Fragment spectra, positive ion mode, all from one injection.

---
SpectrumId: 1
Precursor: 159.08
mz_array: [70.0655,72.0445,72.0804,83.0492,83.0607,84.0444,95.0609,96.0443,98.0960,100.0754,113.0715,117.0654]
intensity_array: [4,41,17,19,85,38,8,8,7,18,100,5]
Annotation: Low-mass fragments fit 98.0960 C6H12N+, 83.0492 C5H7O+. Formula: undetermined. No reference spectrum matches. Elutes at 738 s.

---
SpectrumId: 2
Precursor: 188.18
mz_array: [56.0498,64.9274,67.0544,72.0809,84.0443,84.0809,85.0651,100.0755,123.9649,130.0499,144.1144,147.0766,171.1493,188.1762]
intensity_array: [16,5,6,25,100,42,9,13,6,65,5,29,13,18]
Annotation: Formula: undetermined. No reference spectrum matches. Elutes at 739 s.

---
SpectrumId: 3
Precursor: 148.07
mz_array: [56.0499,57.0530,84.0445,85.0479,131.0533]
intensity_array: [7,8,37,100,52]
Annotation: Formula: undetermined. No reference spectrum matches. Elutes at 739 s.

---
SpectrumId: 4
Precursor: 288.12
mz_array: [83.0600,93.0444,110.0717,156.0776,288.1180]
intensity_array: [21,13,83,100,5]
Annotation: Low-mass fragments fit 110.0717 C5H8N3+, 93.0444 C5H5N2+, 83.0600 C4H7N2+. Formula: undetermined. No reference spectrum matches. Elutes at 739 s.

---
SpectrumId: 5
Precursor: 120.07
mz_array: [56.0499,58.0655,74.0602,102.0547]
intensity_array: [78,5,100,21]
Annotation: Formula: undetermined. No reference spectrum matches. Elutes at 740 s.

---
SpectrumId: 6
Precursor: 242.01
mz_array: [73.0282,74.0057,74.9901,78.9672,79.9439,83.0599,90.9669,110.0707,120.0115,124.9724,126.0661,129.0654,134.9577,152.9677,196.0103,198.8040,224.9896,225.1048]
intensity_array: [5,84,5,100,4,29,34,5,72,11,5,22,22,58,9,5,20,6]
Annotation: Low-mass fragments fit 73.0282 C3H5O2+. Formula: undetermined. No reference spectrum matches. Elutes at 740 s.

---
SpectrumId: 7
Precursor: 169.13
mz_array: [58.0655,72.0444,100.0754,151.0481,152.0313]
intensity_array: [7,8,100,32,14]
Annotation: Low-mass fragments fit 58.0655 C3H8N+. Formula: undetermined. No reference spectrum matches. Elutes at 742 s.

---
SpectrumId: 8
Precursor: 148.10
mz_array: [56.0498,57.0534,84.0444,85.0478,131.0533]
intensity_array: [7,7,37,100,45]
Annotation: Formula: undetermined. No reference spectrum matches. Elutes at 742 s.

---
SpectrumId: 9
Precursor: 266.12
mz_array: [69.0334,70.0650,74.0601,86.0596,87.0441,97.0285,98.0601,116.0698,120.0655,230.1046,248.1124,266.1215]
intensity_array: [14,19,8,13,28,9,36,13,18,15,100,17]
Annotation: Low-mass fragments fit 98.0601 C5H8NO+, 97.0285 C5H5O2+, 87.0441 C4H7O2+, 86.0596 C4H8NO+, 74.0601 C3H8NO+, 70.0650 C4H8N+, 69.0334 C4H5O+. Formula: undetermined. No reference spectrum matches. Elutes at 743 s.

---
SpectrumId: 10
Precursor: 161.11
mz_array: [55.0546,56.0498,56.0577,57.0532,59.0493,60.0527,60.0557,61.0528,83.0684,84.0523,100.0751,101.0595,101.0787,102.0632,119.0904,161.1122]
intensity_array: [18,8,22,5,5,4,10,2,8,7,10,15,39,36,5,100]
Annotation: Low-mass fragments fit 56.0498 C3H6N+, 55.0546 C4H7+. Formula: undetermined. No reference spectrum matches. Elutes at 743 s.

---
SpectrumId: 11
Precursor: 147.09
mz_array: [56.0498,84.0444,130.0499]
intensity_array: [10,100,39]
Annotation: Low-mass fragments fit 56.0498 C3H6N+. Formula: undetermined. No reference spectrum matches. Elutes at 743 s.

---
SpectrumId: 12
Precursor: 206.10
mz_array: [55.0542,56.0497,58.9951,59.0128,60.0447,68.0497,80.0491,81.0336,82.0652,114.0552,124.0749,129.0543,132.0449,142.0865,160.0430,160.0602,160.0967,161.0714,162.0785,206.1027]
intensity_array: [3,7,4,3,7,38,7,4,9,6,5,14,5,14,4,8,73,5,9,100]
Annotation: Low-mass fragments fit 160.0602 C6H10NO4+, 129.0543 C6H9O3+, 82.0652 C5H8N+, 80.0491 C5H6N+, 68.0497 C4H6N+, 56.0497 C3H6N+. Formula: undetermined. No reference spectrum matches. Elutes at 743 s.

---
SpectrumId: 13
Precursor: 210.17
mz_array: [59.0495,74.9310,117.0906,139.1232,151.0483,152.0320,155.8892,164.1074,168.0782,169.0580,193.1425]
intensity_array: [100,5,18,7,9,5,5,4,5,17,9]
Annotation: Low-mass fragments fit 139.1232 C8H15N2+. Formula: undetermined. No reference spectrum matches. Elutes at 744 s.

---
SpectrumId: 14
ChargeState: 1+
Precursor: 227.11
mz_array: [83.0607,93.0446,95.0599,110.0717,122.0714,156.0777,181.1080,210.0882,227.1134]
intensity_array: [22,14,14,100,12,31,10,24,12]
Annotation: Low-mass fragments fit 83.0607 C4H7N2+. Formula: undetermined. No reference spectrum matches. Elutes at 745 s.

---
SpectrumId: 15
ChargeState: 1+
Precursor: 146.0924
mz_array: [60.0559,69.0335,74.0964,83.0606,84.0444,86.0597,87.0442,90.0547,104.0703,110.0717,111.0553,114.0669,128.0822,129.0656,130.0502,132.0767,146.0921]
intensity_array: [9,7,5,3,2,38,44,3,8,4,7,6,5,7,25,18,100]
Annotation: Low-mass fragments fit 129.0656 C5H9N2O2+, 128.0822 C5H10N3O+, 104.0703 C4H10NO2+, 90.0547 C3H8NO2+, 87.0442 C4H7O2+, 86.0597 C4H8NO+, 83.0606 C4H7N2+, 74.0964 C4H12N+, 69.0335 C4H5O+. Formula: undetermined. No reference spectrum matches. Elutes at 746 s.

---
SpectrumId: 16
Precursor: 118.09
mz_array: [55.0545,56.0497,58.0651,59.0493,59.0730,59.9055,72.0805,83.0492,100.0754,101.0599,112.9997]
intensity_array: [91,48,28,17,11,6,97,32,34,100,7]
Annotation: Formula: undetermined. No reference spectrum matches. Elutes at 746 s.

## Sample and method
Organism: Homo sapiens
Mass spectrometer: Q Exactive
Sample: clinical group: resistant hypertension patients; method: pHILIC, Q Exactive, positive mode MS/MS; extract: chloroform/methanol/water (1:3:1); material: urine; smoking: NonSmoker
Project: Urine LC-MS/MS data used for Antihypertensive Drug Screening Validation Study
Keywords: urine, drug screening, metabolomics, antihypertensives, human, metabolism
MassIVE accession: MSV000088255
